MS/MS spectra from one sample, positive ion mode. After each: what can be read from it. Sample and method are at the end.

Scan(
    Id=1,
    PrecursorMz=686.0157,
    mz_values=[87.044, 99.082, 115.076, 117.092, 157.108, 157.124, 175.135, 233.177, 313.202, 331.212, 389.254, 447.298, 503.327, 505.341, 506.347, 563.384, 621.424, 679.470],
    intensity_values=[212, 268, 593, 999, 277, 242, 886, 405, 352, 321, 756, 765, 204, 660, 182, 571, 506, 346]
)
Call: By mass alone: 157.124 C9H17O2+, 87.044 C4H7O2+. Eluted at 544 s.

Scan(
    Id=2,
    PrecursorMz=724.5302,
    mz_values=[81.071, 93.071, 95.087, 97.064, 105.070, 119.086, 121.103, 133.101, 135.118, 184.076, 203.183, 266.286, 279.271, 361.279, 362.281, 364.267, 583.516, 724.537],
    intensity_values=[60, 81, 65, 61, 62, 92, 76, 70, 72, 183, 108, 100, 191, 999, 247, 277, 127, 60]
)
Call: Ion formula C41H75NO7P+; adduct and structure open. Class: Glycerophospholipids. A better scan would help confirm this. Eluted at 546 s.
Peaks: 81.071 C6H9+; 93.071 C7H9+; 95.087 C7H11+; 97.064 C6H9O+; 105.070 C8H9+; 119.086 C9H11+; 133.101 C10H13+; 135.118 C10H15+; 184.076 C12H10NO+; 266.286 C18H36N+; 279.271 C19H35O+; 724.537 C41H75NO7P+ precursor

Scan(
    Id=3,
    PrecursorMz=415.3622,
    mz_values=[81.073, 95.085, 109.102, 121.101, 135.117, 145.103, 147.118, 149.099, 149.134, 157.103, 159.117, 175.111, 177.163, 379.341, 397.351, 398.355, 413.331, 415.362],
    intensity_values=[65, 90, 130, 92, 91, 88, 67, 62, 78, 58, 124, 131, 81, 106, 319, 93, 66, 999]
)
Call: Ion formula C28H47O2+; adduct and structure open. Class: Steroids and steroid derivatives. A better scan would help confirm this. Eluted at 551 s.
Peaks: 95.085 C7H11+; 109.102 C8H13+; 121.101 C9H13+; 135.117 C10H15+; 145.103 C11H13+; 147.118 C11H15+; 149.134 C11H17+; 159.117 C12H15+; 175.111 C12H15O+; 177.163 C13H21+; 379.341 C28H43+ (2 H2O lost); 397.351 C28H45O+ (H2O lost); 415.362 C28H47O2+ precursor
Possible structures for C28H46O2 [M+H]+ (probability): CC(CCCC(C)(C)C)C1CCC2C3C(=O)C=C4CC(O)CCC4(C)C3CCC12C (0.17); 24-methylenecholest-4-ene-3beta,6beta-diol, C=C(CCC(C)C1CCC2C3CC(O)C4=CC(O)CCC4(C)C3CCC12C)C(C)C (0.11); 7-Ketocampesterol, CC(C)C(C)CCC(C)C1CCC2C3C(=O)C=C4CC(O)CCC4(C)C3CCC12C (0.07); C=C(CCC(C)C1CCC2C3C(O)C(O)C4=CCCCC4(C)C3CCC12C)C(C)C (0.05); CC(C)C(C)CCC(C)C1CCC2C3CC(=O)C4CCC(=O)CC4(C)C3CCC12C (0.04); something else (0.56)

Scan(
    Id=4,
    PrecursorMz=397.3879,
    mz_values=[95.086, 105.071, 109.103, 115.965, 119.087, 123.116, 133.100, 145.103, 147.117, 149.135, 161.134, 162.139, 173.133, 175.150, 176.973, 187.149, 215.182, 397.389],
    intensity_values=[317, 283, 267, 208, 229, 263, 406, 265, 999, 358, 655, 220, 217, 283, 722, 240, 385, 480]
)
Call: Ion formula probably C29H49+. A better scan would help confirm this. Eluted at 551 s.
Peaks: 95.086 C7H11+; 105.071 C8H9+; 119.087 C9H11+; 123.116 C9H15+; 133.100 C10H13+; 145.103 C11H13+; 147.117 C11H15+; 161.134 C12H17+; 173.133 C13H17+; 175.150 C13H19+; 187.149 C14H19+

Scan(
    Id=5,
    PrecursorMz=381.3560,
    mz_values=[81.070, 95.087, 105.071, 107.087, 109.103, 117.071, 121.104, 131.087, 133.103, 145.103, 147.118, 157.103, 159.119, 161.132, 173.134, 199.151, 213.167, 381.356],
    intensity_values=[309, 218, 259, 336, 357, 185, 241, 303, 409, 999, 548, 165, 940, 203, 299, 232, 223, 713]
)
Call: Likely formula C28H48O2 ([M+H-2H2O]+, ion C28H45+). Eluted at 539 s.
Peaks: 81.070 C6H9+; 95.087 C7H11+; 105.071 C8H9+; 107.087 C8H11+; 109.103 C8H13+; 117.071 C9H9+; 131.087 C10H11+; 133.103 C10H13+; 145.103 C11H13+; 147.118 C11H15+; 157.103 C12H13+; 161.132 C12H17+; 173.134 C13H17+; 199.151 C15H19+ (C13H26 lost); 381.356 C28H45+ precursor

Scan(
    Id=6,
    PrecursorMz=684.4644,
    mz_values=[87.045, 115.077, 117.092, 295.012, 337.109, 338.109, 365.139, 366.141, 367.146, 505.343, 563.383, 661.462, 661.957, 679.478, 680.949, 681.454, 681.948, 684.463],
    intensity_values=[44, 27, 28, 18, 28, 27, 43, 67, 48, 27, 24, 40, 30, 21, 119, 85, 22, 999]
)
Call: By mass alone: 87.045 C4H7O2+. Eluted at 553 s.

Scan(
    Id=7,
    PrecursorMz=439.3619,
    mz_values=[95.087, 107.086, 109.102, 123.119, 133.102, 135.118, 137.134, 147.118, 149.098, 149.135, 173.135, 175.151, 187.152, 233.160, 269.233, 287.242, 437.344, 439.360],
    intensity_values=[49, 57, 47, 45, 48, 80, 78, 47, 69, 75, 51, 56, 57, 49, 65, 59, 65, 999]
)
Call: Ion formula C30H47O2+; adduct and structure open. Eluted at 548 s.

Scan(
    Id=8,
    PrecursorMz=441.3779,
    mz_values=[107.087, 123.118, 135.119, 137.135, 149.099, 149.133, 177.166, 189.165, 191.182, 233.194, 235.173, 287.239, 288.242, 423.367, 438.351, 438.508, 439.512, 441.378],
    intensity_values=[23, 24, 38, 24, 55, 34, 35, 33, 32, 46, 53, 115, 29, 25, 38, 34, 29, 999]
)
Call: [M+H]+ of C30H48O2, probably 11-oxo-alpha-amyrin, CC1CCC2(C)CCC3(C)C(=CC(=O)C4C5(C)CCC(O)C(C)(C)C5CCC43C)C2C1C. Class: Prenol lipids. Eluted at 537 s.
Peaks: 107.087 C8H11+; 123.118 C9H15+; 135.119 C10H15+; 149.133 C11H17+; 177.166 C13H21+; 189.165 C14H21+; 191.182 C14H23+; 287.239 C20H31O+ (C10H18O lost); 423.367 C30H47O+ (H2O lost); 441.378 C30H49O2+ precursor
Possible structures for C30H48O2 [M+H]+ (probability): 11-oxo-alpha-amyrin, CC1CCC2(C)CCC3(C)C(=CC(=O)C4C5(C)CCC(O)C(C)(C)C5CCC43C)C2C1C (0.72); 11-oxo-beta-amyrin, CC1(C)CCC2(C)CCC3(C)C(=CC(=O)C4C5(C)CCC(O)C(C)(C)C5CCC43C)C2C1 (0.16); something else (0.12)

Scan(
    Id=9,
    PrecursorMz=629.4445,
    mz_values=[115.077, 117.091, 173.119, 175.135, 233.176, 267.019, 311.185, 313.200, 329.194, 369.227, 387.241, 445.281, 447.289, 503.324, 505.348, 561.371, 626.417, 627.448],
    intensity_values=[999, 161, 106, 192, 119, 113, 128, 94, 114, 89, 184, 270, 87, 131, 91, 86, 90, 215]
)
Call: Ion formula probably C36H62NaO7+. A better scan would help confirm this. Eluted at 523 s.
Peaks: 115.077 C6H11O2+; 117.091 C6H13O2+; 173.119 C9H17O3+; 175.135 C9H19O3+; 233.176 C12H25O4+; 387.241 C20H35O7+; 561.371 C31H54NaO7+ (C5H8 lost)

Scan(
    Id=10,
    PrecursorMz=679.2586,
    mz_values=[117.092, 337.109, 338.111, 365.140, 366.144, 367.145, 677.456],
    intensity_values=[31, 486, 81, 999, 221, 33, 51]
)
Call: Ranked ion formulas (unconfirmed): C33H43O15+ (score 0.44, explains 84%). Eluted at 548 s.

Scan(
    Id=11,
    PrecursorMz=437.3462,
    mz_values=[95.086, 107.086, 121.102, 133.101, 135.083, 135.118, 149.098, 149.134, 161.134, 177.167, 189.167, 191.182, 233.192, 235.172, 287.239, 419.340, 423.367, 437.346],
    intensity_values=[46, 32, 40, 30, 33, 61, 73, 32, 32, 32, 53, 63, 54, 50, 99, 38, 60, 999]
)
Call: Ion formula C30H45O2+; adduct and structure open. A better scan would help confirm this. Eluted at 537 s.
Peaks: 95.086 C7H11+; 107.086 C8H11+; 121.102 C9H13+; 133.101 C10H13+; 135.118 C10H15+; 149.098 C10H13O+; 149.134 C11H17+; 161.134 C12H17+; 233.192 C16H25O+; 235.172 C15H23O2+; 287.239 C20H31O+ (C10H14O lost); 437.346 C30H45O2+ precursor
Possible structures for C30H44O2 [M+H]+ (probability): CC1CCC2(C)CCC3(C)C(=CC(=O)C4C5(C)C=CC(=O)C(C)(C)C5CCC43C)C2C1C (in silico) (0.10); CC1(C)CCC2(C)CCC3(C)C(=CC(=O)C4C5(C)C=CC(=O)C(C)(C)C5CCC43C)C2C1 (in silico) (0.09); something else (0.81)

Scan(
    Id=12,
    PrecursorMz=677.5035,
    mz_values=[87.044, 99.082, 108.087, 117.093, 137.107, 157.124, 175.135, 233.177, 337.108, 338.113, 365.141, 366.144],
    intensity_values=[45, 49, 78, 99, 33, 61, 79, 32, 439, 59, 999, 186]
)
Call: Ion formula probably C37H70N2NaO7+. A better scan would help confirm this. Eluted at 542 s.

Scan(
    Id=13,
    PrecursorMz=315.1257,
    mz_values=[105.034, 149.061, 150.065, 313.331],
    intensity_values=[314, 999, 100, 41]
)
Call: [M+H]+ of C18H18O5; probably Diethylene glycol dibenzoate, O=C(OCCOCCOC(=O)c1ccccc1)c1ccccc1 or a near isomer. Eluted at 546 s.
Peaks: 105.034 C7H5O+; 149.061 C9H9O2+ (C9H10O3 lost)
Possible structures for C18H18O5 [M+H]+ (probability): Diethylene glycol dibenzoate, O=C(OCCOCCOC(=O)c1ccccc1)c1ccccc1 (0.45); something else (0.55)

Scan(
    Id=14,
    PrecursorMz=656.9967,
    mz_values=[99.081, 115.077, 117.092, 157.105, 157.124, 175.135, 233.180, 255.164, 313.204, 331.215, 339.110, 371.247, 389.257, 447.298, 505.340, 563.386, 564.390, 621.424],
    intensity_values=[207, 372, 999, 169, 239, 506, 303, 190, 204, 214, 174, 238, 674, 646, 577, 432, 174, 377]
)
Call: By mass alone: 157.124 C9H17O2+. Eluted at 531 s.

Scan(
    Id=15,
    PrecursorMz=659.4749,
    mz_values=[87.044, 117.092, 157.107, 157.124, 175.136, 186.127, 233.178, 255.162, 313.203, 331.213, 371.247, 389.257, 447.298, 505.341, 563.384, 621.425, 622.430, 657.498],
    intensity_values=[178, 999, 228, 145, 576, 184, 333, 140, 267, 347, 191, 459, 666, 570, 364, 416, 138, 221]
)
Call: By mass alone: 157.124 C9H17O2+, 87.044 C4H7O2+. Eluted at 529 s.

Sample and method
Organism: Homo sapiens
MS platform: maXis
Preparation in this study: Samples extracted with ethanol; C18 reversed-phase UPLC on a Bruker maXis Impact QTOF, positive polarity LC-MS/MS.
Run details: clinical group: healthy late preterm infant; method: C18 RP-UPLC maXis Impact positive mode; material: oral cavity swab
